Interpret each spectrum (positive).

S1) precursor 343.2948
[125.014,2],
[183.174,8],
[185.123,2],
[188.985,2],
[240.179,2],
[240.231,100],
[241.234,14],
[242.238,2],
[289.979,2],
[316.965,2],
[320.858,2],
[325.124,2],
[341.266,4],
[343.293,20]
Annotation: Ion formula C19H39N2O3+; adduct and structure open. A better scan would help confirm this. Estimated probability 0.91. Retention 6.8 min.
Fragment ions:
m/z 183.174 C12H23O+ (loss of C7H16N2O2)
m/z 240.231 C15H30NO+ (loss of C4H9NO2)
m/z 343.293 precursor

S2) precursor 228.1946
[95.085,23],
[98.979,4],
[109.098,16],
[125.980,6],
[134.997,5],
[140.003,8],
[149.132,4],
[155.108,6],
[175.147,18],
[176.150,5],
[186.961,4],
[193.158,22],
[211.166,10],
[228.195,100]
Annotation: Ion formula C13H26NO2+; adduct and structure open. Retention 6.5 min.

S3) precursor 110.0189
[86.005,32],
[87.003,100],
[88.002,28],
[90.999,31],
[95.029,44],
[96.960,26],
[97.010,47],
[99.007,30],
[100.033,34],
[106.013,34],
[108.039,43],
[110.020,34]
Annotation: Probably not a sample metabolite as such: magnesium adduct ion, MgC2H7O2Na+. A better scan would help confirm this. Estimated probability 0.80. Retention 6.6 min.

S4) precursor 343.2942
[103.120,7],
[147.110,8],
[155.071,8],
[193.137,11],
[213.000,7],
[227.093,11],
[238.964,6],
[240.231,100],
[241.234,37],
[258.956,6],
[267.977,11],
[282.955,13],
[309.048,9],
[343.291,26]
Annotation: Ion formula probably C19H39N2O3+. Likely class: Carboxylic acids and derivatives. Estimated probability 0.88. Retention 6.8 min.
Fragment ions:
m/z 240.231 C15H30NO+ (loss of C4H9NO2)
m/z 343.291 precursor

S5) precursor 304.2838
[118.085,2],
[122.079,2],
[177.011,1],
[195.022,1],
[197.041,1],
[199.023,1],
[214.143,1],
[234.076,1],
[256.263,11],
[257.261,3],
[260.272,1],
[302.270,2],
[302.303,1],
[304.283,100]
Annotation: Ion formula probably C17H38NO3+. Estimated probability 0.80. Retention 7.2 min.
Fragment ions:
m/z 118.085 C5H12NO2+ (loss of C12H26O)
m/z 256.263 C16H34NO+ (loss of CH4O2)
m/z 304.283 precursor

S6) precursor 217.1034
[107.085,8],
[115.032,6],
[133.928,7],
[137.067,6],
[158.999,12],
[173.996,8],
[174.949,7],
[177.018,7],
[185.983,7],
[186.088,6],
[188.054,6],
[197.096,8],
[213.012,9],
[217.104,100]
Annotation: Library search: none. Formula: undetermined. Neutral losses: HF to 197.096. Retention 6.9 min.

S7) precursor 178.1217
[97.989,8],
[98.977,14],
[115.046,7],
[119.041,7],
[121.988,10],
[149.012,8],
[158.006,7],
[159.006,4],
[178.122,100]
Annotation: Ion formula probably C11H16NO+. A better scan would help confirm this. Retention 6.6 min.

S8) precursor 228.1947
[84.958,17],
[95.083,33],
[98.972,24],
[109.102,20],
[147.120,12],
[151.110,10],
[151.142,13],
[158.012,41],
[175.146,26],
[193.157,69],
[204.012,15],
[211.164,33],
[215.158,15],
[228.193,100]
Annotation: Ion formula C13H26NO2+; adduct and structure open. Retention 6.4 min.

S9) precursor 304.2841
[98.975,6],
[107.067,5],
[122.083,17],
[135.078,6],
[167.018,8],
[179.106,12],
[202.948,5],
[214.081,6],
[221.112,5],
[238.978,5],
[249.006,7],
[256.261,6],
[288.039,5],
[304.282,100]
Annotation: Ion formula probably C17H38NO3+. Retention 7.1 min.

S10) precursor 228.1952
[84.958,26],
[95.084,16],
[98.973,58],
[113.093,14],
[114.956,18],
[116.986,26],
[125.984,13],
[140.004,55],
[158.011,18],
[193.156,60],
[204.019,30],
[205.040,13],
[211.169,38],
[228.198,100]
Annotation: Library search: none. Formula: undetermined. Neutral losses: NH3 to 211.169. Retention 6.4 min.

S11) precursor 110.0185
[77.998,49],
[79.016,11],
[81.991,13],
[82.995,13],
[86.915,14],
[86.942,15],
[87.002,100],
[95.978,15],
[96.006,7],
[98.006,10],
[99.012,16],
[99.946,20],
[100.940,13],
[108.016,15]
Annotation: Probably not a sample metabolite as such: magnesium adduct ion, MgC2H7O2Na+. A better scan would help confirm this. Estimated probability 0.78. Retention 6.9 min.

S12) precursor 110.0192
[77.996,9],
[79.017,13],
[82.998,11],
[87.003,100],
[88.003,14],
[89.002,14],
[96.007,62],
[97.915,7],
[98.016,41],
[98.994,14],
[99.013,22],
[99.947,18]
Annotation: Probably not a sample metabolite as such: magnesium adduct ion, MgC2H7O2Na+. Estimated probability 0.81. Retention 6.8 min.

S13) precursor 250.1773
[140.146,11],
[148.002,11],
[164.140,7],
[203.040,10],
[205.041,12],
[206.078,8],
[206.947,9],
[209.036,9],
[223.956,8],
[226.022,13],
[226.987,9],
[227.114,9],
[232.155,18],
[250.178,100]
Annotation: Ion formula C13H25NNaO2+; adduct and structure open. Another ion of the same compound would help confirm this. Retention 6.4 min.

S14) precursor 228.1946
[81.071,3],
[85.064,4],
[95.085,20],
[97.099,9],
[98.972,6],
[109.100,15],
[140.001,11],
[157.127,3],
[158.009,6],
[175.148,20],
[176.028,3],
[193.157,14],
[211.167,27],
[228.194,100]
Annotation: Ion formula C13H26NO2+; adduct and structure open. A better scan would help confirm this. Estimated probability 0.91. Retention 6.5 min.
Structure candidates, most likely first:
2-[(6S)-6-methyloctyl]-2H-uran-5-one, CCC(C)CCCCCC1C=CC(=O)O1 as [M+NH4]+ 12%
2-nonyl-2H-furan-5-one, CCCCCCCCCC1C=CC(=O)O1 as [M+NH4]+ 4%
1-(heptan-2-ylamino)cyclopentane-1-carboxylic acid, CCCCCC(C)NC1(C(=O)O)CCCC1 as [M+H]+ 3%
none of these 81%
Fragment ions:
m/z 85.064 C5H9O+ (loss of C8H17NO)
m/z 95.085 C7H11+ (loss of C6H15NO2)
m/z 109.100 C8H13+ (loss of C5H13NO2)
m/z 175.148 C13H19+ (loss of 2 H2O + NH3)
m/z 193.157 C13H21O+ (loss of H2O + NH3)
m/z 228.194 precursor

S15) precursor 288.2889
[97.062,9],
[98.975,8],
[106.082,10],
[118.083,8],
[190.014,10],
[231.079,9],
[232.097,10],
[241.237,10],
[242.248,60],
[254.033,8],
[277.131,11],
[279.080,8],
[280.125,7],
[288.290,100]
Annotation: Likely formula C17H37NO2 ([M+H]+, ion C17H38NO2+). Retention 6.8 min.

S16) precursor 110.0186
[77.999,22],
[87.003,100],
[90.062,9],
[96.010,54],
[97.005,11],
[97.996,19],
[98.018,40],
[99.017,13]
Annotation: Probably not a sample metabolite as such: magnesium adduct ion, MgC2H7O2Na+. A better scan would help confirm this. Estimated probability 0.80. Retention 6.6 min.

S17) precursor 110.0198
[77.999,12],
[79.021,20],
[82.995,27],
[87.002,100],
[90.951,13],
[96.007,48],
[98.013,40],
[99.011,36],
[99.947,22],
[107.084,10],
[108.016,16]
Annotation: Probably not a sample metabolite as such: magnesium adduct ion, MgC2H7O2Na+. A better scan would help confirm this. Estimated probability 0.80. Retention 6.7 min.

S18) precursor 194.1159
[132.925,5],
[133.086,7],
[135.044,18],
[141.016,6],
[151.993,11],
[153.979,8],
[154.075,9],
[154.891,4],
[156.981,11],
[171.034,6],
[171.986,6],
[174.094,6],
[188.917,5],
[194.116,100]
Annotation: Ion formula probably C11H16NO2+. A better scan would help confirm this. Retention 7.1 min.

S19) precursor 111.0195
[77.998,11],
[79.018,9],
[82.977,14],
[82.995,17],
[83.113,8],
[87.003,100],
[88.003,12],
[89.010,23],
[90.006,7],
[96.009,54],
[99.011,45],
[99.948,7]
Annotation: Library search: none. Formula: undetermined. Retention 7.0 min.

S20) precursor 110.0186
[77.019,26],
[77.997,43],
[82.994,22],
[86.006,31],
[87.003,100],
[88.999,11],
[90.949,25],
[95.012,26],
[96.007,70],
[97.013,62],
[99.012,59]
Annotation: Probably not a sample metabolite as such: magnesium adduct ion, MgC2H7O2Na+. Estimated probability 0.81. Retention 6.3 min.

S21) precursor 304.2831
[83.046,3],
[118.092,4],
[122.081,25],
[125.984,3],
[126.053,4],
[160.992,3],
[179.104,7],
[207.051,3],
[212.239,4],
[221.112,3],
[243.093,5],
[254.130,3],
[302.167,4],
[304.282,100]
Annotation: Ion formula probably C17H38NO3+. A better scan would help confirm this. Retention 7.1 min.

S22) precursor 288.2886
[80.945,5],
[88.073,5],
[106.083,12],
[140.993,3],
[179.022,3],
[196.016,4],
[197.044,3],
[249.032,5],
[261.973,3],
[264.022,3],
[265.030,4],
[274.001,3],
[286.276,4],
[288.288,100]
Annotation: Ion formula probably C17H38NO2+. A better scan would help confirm this. Retention 7.1 min.

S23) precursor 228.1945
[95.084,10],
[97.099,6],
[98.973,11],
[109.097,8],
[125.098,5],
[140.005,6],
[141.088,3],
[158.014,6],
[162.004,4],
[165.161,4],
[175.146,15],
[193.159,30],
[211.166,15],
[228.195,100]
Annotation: Ion formula C13H26NO2+; adduct and structure open. Retention 6.5 min.

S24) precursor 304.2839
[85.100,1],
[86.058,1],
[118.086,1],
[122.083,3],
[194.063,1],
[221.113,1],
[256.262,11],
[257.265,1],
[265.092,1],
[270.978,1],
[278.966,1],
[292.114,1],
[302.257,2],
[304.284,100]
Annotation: Ion formula probably C17H38NO3+. Estimated probability 0.80. Retention 7.3 min.
Fragment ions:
m/z 85.100 C6H13+
m/z 118.086 C5H12NO2+ (loss of C12H26O)
m/z 256.262 C16H34NO+ (loss of CH4O2)
m/z 304.284 precursor

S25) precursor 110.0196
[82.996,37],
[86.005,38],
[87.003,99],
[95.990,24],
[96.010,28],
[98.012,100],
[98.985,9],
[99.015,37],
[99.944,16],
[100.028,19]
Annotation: Probably not a sample metabolite as such: magnesium adduct ion, MgC2H7O2Na+. Estimated probability 0.81. Retention 7.0 min.

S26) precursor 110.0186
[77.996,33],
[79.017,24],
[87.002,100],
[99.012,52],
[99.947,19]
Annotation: Probably not a sample metabolite as such: magnesium adduct ion, MgC2H7O2Na+. A better scan would help confirm this. Estimated probability 0.80. Retention 6.9 min.

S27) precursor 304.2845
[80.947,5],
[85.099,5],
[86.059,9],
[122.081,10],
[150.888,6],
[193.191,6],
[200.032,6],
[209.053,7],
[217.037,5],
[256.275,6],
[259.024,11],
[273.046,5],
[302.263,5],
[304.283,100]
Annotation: Ion formula probably C17H38NO3+. Retention 7.1 min.

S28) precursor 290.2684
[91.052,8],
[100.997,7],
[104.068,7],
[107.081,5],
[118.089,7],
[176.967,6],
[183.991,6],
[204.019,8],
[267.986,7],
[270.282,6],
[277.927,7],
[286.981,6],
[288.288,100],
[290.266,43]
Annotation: Ion formula probably C16H36NO3+. A better scan would help confirm this. Some main peaks are unassigned, so the spectrum may be mixed. Retention 6.9 min.

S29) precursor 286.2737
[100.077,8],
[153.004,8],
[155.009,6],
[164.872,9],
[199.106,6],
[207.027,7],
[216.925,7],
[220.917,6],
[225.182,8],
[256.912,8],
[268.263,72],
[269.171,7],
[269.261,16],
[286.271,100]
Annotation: Likely formula C17H35NO2 ([M+H]+, ion C17H36NO2+). Estimated probability 0.72. Retention 7.3 min.
Fragment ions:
m/z 268.263 C17H34NO+ (loss of H2O)
m/z 286.271 precursor

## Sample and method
Organism: Mus musculus
Mass spectrometer: Bruker impact HD (Q-TOF)
Time: embryonic day 15.5
Dataset: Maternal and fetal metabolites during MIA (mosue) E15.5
